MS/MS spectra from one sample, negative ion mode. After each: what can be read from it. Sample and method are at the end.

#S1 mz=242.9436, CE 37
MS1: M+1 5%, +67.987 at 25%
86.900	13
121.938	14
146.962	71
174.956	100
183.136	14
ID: Reads as inorganic or metal-containing ion. Confidence 0.65. Observed at 26.3 min.

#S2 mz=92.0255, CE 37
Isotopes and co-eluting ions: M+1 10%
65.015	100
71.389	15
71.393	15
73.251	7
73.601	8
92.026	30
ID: Likely formula C4H3N3 ([M-H]-, ion C4H2N3-). Likely class: Organonitrogen compounds. This scan alone may not settle the call. Confidence 0.93. Observed at 26.5 min.
Fragment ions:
  65.015: C3HN2- loss of HCN
  92.026: C4H2N3- precursor
Possible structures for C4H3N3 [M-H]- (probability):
  2-(aminomethylidene)propanedinitrile, N#CC(C#N)=CN, p=43%
  2-aminobut-2-enedinitrile, N#CC=C(N)C#N, p=4%
  1H-pyrazole-4-carbonitrile, N#Cc1cn[nH]c1, p=3%
  something else, p=50%

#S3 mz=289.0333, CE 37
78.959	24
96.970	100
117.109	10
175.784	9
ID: Likely formula C7H15O10P ([M-H]-, ion C7H14O10P-). Confidence 0.89. Observed at 26.5 min.
Fragment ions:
  78.959: O3P-
  96.970: H2O4P- loss of C7H12O6
Possible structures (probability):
  glycero-manno-heptose 7-phosphate, O=P(O)(O)OCC(O)C1OC(O)C(O)C(O)C1O as [M-H]-, p=34%
  COC(C(O)C(=O)OP(=O)(O)O)C(O)C(O)CO as [M-H]-, p=7%
  Sedoheptulose 7-phosphate, O=C(CO)C(O)C(O)C(O)C(O)COP(=O)(O)O as [M-H]-, p=6%
  O=P(O)(O)OCC1OC(O)(CO)C(O)C(O)C1O as [M-H]-, p=6%
  Ribulose 5-phosphate, O=C(CO)C(O)C(O)COP(=O)(O)O as [M+CH3COO]-, p=5%
  something else, p=42%

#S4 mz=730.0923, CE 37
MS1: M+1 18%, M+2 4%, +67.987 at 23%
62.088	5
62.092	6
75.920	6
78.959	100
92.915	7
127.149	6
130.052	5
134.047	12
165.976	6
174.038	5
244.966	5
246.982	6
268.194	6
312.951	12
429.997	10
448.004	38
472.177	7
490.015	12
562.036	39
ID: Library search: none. Formula: undetermined. Observed at 26.5 min.

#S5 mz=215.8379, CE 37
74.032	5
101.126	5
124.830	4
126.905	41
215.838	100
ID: Reads as inorganic or metal-containing ion. Confidence 0.65. Observed at 26.6 min.

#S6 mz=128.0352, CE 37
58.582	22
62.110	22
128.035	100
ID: Best ion formula, uncertain: C5H6NO3-. This scan alone may not settle the call. Observed at 27.1 min.

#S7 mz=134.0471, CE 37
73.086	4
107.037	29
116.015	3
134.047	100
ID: Likely formula C5H5N5 ([M-H]-, ion C5H4N5-). Confidence 0.71. Observed at 27.2 min.
Fragment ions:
  107.037: C4H3N4- loss of HCN
  134.047: C5H4N5- precursor
Possible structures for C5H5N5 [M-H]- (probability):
  Adenine, Nc1nc[nH]c2ncnc1-2, p=39%
  something else, p=61%

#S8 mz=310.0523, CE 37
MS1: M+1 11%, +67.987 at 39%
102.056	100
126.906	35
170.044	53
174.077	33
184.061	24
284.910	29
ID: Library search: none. Formula: undetermined. Observed at 27.4 min.

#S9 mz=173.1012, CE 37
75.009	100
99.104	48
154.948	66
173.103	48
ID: Best ion formula, uncertain: C8H14NO3-. What was isolated is the M+1 isotope of that ion. The spectrum may be mixed. Observed at 27.4 min.

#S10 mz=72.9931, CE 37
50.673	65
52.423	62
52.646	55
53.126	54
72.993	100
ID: Best ion formula, uncertain: C2HO3-. May be an in-source fragment. Much of the strong signal is not assigned to this ion. Observed at 28.0 min.

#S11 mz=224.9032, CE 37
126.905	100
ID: Reads as inorganic or metal-containing ion. Confidence 0.65. Observed at 28.1 min.

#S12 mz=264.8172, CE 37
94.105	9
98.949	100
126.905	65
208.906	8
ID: Reads as inorganic or metal-containing ion. Confidence 0.65. Observed at 28.1 min.

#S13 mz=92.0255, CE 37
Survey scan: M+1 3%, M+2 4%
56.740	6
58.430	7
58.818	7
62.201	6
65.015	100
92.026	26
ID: Likely formula C4H3N3 ([M-H]-, ion C4H2N3-). This scan alone may not settle the call. Confidence 0.86. Observed at 28.2 min.
Fragment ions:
  65.015: C3HN2- loss of HCN
  92.026: C4H2N3- precursor
Possible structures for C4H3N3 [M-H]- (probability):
  2-(aminomethylidene)propanedinitrile, N#CC(C#N)=CN, p=36%
  1H-pyrazole-3-carbonitrile, N#Cc1cc[nH]n1, p=7%
  1H-pyrazole-4-carbonitrile, N#Cc1cn[nH]c1, p=5%
  something else, p=52%

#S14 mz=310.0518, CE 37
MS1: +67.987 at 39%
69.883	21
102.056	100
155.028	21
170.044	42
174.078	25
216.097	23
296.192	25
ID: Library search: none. Formula: undetermined. Observed at 28.5 min.

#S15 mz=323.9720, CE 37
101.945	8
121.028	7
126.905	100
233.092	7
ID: Reads as inorganic or metal-containing ion. Confidence 0.65. Observed at 28.8 min.

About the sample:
Sample origin: Mus musculus
Acquired on: Thermo Q Exactive Plus Orbitrap
Preparation in this study: Hepatocytes extracted on dry ice with 80:20 methanol:water, dried, reconstituted in acetonitrile:methanol:water; mixed mode HILICpak VT50 2D column, Q Exactive Plus, negative ESI, full MS 65-975 m/z.
Treatment: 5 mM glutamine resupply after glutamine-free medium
Genotype: wild type
Time: 60 min after glutamine
Material: primary hepatocytes
This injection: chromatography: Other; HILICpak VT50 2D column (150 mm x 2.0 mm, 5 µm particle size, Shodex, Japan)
Study: GLS2KO vs WT mouse hepatocytes
Accession: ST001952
